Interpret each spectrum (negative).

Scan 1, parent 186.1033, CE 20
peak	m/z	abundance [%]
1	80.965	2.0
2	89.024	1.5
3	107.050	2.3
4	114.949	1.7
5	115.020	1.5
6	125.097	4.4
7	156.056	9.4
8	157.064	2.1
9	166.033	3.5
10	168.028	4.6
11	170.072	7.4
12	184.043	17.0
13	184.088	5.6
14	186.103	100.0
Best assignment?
By mass alone: 156.056 C9H6N3-, 125.097 C8H13O-.

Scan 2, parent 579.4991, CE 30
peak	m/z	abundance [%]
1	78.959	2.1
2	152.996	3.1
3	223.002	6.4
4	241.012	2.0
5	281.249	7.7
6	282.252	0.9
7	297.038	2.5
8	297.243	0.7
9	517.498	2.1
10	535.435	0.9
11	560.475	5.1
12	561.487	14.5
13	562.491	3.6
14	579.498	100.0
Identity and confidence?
Ion formula probably C36H67O5-.

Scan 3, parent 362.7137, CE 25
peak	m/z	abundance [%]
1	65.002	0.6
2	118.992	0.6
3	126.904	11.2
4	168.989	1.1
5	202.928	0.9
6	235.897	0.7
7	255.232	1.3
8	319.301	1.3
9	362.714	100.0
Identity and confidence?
Likely inorganic or metal-containing ion. Estimated probability 0.80.

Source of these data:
Organism listed for the study: Homo sapiens
Project: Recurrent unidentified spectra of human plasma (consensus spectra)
